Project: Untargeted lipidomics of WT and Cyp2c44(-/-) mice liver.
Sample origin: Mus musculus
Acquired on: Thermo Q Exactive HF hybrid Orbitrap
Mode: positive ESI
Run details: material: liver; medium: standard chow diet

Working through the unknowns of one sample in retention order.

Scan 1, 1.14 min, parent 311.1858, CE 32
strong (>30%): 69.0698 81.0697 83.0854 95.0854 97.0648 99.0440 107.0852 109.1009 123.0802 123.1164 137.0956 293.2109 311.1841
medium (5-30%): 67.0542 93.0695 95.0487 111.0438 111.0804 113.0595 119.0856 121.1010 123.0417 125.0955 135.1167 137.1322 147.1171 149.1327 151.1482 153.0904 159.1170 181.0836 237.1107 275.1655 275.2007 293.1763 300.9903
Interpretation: Best ion formula, uncertain: C17H27O5+. A better scan would help confirm this. The spectrum may be mixed.
Fragment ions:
311.1841 = C17H27O5+ (precursor)
275.1655 = C17H23O3+ loss of 2 H2O
237.1107 = C13H17O4+ loss of C4H10O
159.1170 = C12H15+
153.0904 = C9H13O2+
151.1482 = C11H19+
149.1327 = C11H17+
147.1171 = C11H15+
137.1322 = C10H17+
137.0956 = C9H13O+
135.1167 = C10H15+
125.0955 = C8H13O+
119.0856 = C9H11+
113.0595 = C6H9O2+
111.0804 = C7H11O+
111.0438 = C6H7O2+
109.1009 = C8H13+
107.0852 = C8H11+
99.0440 = C5H7O2+
97.0648 = C6H9O+
95.0854 = C7H11+
95.0487 = C6H7O+
93.0695 = C7H9+
83.0854 = C6H11+
81.0697 = C6H9+
69.0698 = C5H9+
67.0542 = C5H7+

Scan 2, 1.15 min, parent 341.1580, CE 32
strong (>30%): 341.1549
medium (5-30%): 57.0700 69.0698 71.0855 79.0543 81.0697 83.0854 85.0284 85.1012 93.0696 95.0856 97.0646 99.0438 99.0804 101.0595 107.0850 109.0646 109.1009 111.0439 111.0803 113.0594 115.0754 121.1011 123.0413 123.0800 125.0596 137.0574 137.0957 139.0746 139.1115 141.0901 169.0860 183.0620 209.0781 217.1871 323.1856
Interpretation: Ion C15H26NaO7+, likely [M+Na]+ of C15H26O7; structure open. A better scan would help confirm this. The spectrum may be mixed.
Fragment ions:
341.1549 = C15H26NaO7+ (precursor)
209.0781 = C9H14NaO4+
183.0620 = C7H12NaO4+
169.0860 = C9H13O3+
141.0901 = C8H13O2+
139.1115 = C9H15O+
139.0746 = C8H11O2+
137.0957 = C9H13O+
137.0574 = C6H10NaO2+
125.0596 = C7H9O2+
123.0413 = C5H8NaO2+
115.0754 = C6H11O2+
113.0594 = C6H9O2+
111.0803 = C7H11O+
111.0439 = C6H7O2+
109.1009 = C8H13+
109.0646 = C7H9O+
107.0850 = C8H11+
101.0595 = C5H9O2+
99.0804 = C6H11O+
99.0438 = C5H7O2+
97.0646 = C6H9O+
95.0856 = C7H11+
93.0696 = C7H9+
85.1012 = C6H13+
85.0284 = C4H5O2+
83.0854 = C6H11+
81.0697 = C6H9+
79.0543 = C6H7+
71.0855 = C5H11+
69.0698 = C5H9+
57.0700 = C4H9+

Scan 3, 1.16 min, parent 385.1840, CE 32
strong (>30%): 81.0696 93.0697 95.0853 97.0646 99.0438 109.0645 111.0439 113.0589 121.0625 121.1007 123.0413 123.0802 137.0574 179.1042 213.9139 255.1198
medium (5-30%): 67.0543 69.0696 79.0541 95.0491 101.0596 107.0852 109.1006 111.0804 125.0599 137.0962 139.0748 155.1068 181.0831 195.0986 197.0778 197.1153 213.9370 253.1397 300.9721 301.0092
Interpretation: Fragments with one fitting formula: 155.1068 C9H15O2+, 137.0962 C9H13O+, 125.0599 C7H9O2+, 109.1006 C8H13+, 107.0852 C8H11+, 95.0853 C7H11+, 93.0697 C7H9+, 81.0696 C6H9+, 79.0541 C6H7+, 69.0696 C5H9+, 67.0543 C5H7+. Formula: undetermined. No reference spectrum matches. The spectrum may be mixed.

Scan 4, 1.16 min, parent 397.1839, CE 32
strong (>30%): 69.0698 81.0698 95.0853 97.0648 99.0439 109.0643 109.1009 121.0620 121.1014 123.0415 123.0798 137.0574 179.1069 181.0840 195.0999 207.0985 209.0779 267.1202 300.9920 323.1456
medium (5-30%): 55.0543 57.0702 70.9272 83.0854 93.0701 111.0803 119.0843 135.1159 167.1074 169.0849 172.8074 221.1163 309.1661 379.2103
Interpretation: Best ion formula, uncertain: C18H30NaO8+. The spectrum may be mixed.
Fragment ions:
323.1456 = C15H24NaO6+ loss of C3H6O2
309.1661 = C15H26NaO5+ loss of C3H4O3
267.1202 = C12H20NaO5+
221.1163 = C13H17O3+
209.0779 = C9H14NaO4+
207.0985 = C10H16NaO3+
195.0999 = C9H16NaO3+
181.0840 = C8H14NaO3+
179.1069 = C11H15O2+
169.0849 = C9H13O3+
167.1074 = C10H15O2+
137.0574 = C6H10NaO2+
135.1159 = C10H15+
123.0415 = C5H8NaO2+
121.0620 = C6H10NaO+
119.0843 = C9H11+
111.0803 = C7H11O+
109.1009 = C8H13+
109.0643 = C7H9O+
99.0439 = C5H7O2+
97.0648 = C6H9O+
95.0853 = C7H11+
93.0701 = C7H9+
83.0854 = C6H11+
81.0698 = C6H9+
69.0698 = C5H9+
57.0702 = C4H9+
55.0543 = C4H7+

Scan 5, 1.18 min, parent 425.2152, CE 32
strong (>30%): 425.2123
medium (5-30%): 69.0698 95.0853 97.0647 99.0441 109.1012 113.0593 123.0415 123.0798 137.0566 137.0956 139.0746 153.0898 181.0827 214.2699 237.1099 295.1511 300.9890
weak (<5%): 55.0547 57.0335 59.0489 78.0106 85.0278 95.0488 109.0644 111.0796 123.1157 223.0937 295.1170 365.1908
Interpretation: Ion C20H34NaO8+, likely [M+Na]+ of C20H34O8; structure open.
Fragment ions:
425.2123 = C20H34NaO8+ (precursor)
365.1908 = C18H30NaO6+ loss of C2H4O2
295.1511 = C14H24NaO5+
237.1099 = C11H18NaO4+
223.0937 = C10H16NaO4+
181.0827 = C8H14NaO3+
153.0898 = C9H13O2+
139.0746 = C8H11O2+
137.0956 = C9H13O+
137.0566 = C6H10NaO2+
123.0415 = C5H8NaO2+
113.0593 = C6H9O2+
111.0796 = C7H11O+
109.1012 = C8H13+
109.0644 = C7H9O+
99.0441 = C5H7O2+
97.0647 = C6H9O+
95.0853 = C7H11+
95.0488 = C6H7O+
85.0278 = C4H5O2+
69.0698 = C5H9+
59.0489 = C3H7O+
57.0335 = C3H5O+
55.0547 = C4H7+

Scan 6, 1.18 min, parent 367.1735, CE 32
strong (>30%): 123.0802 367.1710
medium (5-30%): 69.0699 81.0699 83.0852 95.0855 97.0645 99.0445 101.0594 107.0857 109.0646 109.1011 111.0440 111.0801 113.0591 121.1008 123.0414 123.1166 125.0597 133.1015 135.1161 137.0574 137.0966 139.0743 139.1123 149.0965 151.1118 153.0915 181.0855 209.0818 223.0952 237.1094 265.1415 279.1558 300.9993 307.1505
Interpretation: Ion C17H28NaO7+, likely [M+Na]+ of C17H28O7; structure open. A better scan would help confirm this. The spectrum may be mixed.
Fragment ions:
367.1710 = C17H28NaO7+ (precursor)
307.1505 = C15H24NaO5+ loss of C2H4O2
279.1558 = C14H24NaO4+ loss of C3H4O3
237.1094 = C11H18NaO4+
209.0818 = C11H13O4+
181.0855 = C10H13O3+
153.0915 = C9H13O2+
151.1118 = C10H15O+
149.0965 = C10H13O+
139.1123 = C9H15O+
139.0743 = C8H11O2+
137.0966 = C9H13O+
137.0574 = C6H10NaO2+
135.1161 = C10H15+
133.1015 = C10H13+
125.0597 = C7H9O2+
123.0414 = C5H8NaO2+
113.0591 = C6H9O2+
111.0801 = C7H11O+
111.0440 = C6H7O2+
109.1011 = C8H13+
109.0646 = C7H9O+
107.0857 = C8H11+
101.0594 = C5H9O2+
99.0445 = C5H7O2+
97.0645 = C6H9O+
95.0855 = C7H11+
83.0852 = C6H11+
81.0699 = C6H9+
69.0699 = C5H9+

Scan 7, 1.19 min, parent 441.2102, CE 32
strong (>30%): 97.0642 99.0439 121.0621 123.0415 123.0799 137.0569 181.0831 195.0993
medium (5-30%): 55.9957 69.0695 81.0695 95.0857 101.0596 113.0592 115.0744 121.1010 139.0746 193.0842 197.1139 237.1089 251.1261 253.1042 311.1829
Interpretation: Ion C20H34NaO9+, likely [M+Na]+ of C20H34O9; structure open. This ion alone may not settle the call. The spectrum may be mixed.
Fragment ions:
253.1042 = C11H18NaO5+
237.1089 = C11H18NaO4+
197.1139 = C9H18NaO3+
195.0993 = C9H16NaO3+
193.0842 = C9H14NaO3+
181.0831 = C8H14NaO3+
139.0746 = C8H11O2+
137.0569 = C6H10NaO2+
123.0415 = C5H8NaO2+
121.0621 = C6H10NaO+
115.0744 = C6H11O2+
113.0592 = C6H9O2+
101.0596 = C5H9O2+
99.0439 = C5H7O2+
97.0642 = C6H9O+
95.0857 = C7H11+
81.0695 = C6H9+
69.0695 = C5H9+

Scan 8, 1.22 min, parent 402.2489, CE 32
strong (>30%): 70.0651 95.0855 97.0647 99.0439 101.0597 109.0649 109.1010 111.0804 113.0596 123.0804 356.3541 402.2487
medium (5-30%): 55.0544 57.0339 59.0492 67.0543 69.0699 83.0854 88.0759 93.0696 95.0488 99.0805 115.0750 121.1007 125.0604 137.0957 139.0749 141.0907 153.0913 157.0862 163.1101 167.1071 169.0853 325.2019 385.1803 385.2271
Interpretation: Best ion formula, uncertain: C20H36NO7+.
Fragment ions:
402.2487 = C20H36NO7+ (precursor)
325.2019 = C18H29O5+ loss of C2H7NO2
169.0853 = C9H13O3+
167.1071 = C10H15O2+
157.0862 = C8H13O3+
153.0913 = C9H13O2+
141.0907 = C8H13O2+
139.0749 = C8H11O2+
137.0957 = C9H13O+
125.0604 = C7H9O2+
115.0750 = C6H11O2+
113.0596 = C6H9O2+
111.0804 = C7H11O+
109.1010 = C8H13+
109.0649 = C7H9O+
101.0597 = C5H9O2+
99.0805 = C6H11O+
99.0439 = C5H7O2+
97.0647 = C6H9O+
95.0855 = C7H11+
95.0488 = C6H7O+
93.0696 = C7H9+
83.0854 = C6H11+
69.0699 = C5H9+
67.0543 = C5H7+
59.0492 = C3H7O+
57.0339 = C3H5O+
55.0544 = C4H7+

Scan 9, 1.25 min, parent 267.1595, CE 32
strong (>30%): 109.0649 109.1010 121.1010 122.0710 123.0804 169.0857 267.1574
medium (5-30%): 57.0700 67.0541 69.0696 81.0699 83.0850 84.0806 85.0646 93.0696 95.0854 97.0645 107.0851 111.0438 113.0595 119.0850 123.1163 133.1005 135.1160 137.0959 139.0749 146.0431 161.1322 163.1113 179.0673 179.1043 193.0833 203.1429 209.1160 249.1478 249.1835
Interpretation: Fragments with one fitting formula: 161.1322 C12H17+, 135.1160 C10H15+, 133.1005 C10H13+, 119.0850 C9H11+, 109.1010 C8H13+, 109.0649 C7H9O+, 107.0851 C8H11+, 95.0854 C7H11+, 93.0696 C7H9+, 84.0806 C5H10N+, 83.0850 C6H11+, 81.0699 C6H9+, 69.0696 C5H9+, 67.0541 C5H7+, 57.0700 C4H9+. Formula: undetermined. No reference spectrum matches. The spectrum may be mixed.

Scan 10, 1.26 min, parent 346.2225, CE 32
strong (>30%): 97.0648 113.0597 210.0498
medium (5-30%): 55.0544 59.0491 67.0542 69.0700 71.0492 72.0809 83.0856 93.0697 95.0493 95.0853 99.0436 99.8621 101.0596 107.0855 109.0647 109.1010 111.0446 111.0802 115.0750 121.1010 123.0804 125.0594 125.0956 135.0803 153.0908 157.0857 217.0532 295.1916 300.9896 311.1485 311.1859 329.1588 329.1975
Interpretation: Best ion formula, uncertain: C17H32NO6+.
Fragment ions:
311.1859 = C17H27O5+ loss of H2O + NH3
157.0857 = C8H13O3+
153.0908 = C9H13O2+
135.0803 = C9H11O+
125.0956 = C8H13O+
125.0594 = C7H9O2+
115.0750 = C6H11O2+
113.0597 = C6H9O2+
111.0802 = C7H11O+
111.0446 = C6H7O2+
109.1010 = C8H13+
109.0647 = C7H9O+
107.0855 = C8H11+
101.0596 = C5H9O2+
99.0436 = C5H7O2+
97.0648 = C6H9O+
95.0853 = C7H11+
95.0493 = C6H7O+
93.0697 = C7H9+
83.0856 = C6H11+
71.0492 = C4H7O+
69.0700 = C5H9+
67.0542 = C5H7+
59.0491 = C3H7O+
55.0544 = C4H7+

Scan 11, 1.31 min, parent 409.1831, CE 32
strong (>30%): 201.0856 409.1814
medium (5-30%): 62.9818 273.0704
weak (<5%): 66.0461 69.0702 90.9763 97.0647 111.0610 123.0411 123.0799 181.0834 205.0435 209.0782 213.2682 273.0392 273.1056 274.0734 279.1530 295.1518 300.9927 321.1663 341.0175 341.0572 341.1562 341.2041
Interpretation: The ion is C16H34KO9+. This ion alone may not settle the call.

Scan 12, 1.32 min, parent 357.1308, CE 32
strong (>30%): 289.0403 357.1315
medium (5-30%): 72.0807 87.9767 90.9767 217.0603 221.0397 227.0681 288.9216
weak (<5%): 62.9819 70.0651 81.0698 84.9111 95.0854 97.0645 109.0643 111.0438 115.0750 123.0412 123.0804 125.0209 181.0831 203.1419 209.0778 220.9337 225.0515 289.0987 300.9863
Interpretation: The ion is C18H22NaO6+. A better scan would help confirm this.

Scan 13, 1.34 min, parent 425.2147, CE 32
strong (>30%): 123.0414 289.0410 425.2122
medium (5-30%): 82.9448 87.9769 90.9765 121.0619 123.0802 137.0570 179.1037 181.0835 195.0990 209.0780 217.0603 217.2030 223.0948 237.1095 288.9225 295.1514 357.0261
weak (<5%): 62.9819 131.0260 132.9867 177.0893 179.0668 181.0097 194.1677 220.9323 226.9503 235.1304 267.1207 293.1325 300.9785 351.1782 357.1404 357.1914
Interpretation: Best ion formula, uncertain: C20H34NaO8+. The spectrum may be mixed.
Fragment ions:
425.2122 = C20H34NaO8+ (precursor)
357.1914 = C18H29O7+ loss of C2H5NaO
295.1514 = C14H24NaO5+
237.1095 = C11H18NaO4+
235.1304 = C12H20NaO3+
209.0780 = C9H14NaO4+
195.0990 = C9H16NaO3+
181.0835 = C8H14NaO3+
181.0097 = C6H6NaO5+
179.1037 = C9H16NaO2+
179.0668 = C8H12NaO3+
177.0893 = C9H14NaO2+
137.0570 = C6H10NaO2+
123.0414 = C5H8NaO2+
121.0619 = C6H10NaO+

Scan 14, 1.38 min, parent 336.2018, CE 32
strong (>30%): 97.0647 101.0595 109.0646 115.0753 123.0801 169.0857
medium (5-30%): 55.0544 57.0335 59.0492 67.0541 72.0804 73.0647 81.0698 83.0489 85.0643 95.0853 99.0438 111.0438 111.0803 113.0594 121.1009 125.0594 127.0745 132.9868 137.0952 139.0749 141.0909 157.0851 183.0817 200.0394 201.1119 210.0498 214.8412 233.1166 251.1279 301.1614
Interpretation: Ion C15H30NO7+, likely [M+NH4]+ of C15H26O7; structure open.
Fragment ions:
251.1279 = C14H19O4+ loss of CH11NO3
233.1166 = C14H17O3+
201.1119 = C10H17O4+
169.0857 = C9H13O3+
157.0851 = C8H13O3+
141.0909 = C8H13O2+
139.0749 = C8H11O2+
137.0952 = C9H13O+
127.0745 = C7H11O2+
125.0594 = C7H9O2+
115.0753 = C6H11O2+
113.0594 = C6H9O2+
111.0803 = C7H11O+
111.0438 = C6H7O2+
109.0646 = C7H9O+
101.0595 = C5H9O2+
99.0438 = C5H7O2+
97.0647 = C6H9O+
95.0853 = C7H11+
85.0643 = C5H9O+
83.0489 = C5H7O+
81.0698 = C6H9+
73.0647 = C4H9O+
67.0541 = C5H7+
59.0492 = C3H7O+
57.0335 = C3H5O+
55.0544 = C4H7+

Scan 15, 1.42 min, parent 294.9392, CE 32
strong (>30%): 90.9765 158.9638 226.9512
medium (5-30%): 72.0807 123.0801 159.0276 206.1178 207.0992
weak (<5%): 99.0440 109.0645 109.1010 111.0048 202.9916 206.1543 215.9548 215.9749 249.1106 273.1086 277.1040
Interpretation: Likely salt cluster ion: C4O4F6Na3+. The spectrum may be mixed.

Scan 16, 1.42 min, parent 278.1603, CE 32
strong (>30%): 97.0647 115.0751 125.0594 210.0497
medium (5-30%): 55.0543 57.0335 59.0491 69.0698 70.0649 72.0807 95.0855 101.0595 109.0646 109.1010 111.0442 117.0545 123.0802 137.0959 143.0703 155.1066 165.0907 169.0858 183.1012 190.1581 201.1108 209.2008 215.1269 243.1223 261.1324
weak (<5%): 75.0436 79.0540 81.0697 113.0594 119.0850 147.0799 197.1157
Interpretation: Precursor loses H2O + NH3 to 243.1223. Fragments with one fitting formula: 117.0545 C5H9O3+, 109.1010 C8H13+, 95.0855 C7H11+, 72.0807 C4H10N+, 70.0649 C4H8N+, 69.0698 C5H9+, 59.0491 C3H7O+, 57.0335 C3H5O+, 55.0543 C4H7+. Formula: undetermined. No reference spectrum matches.
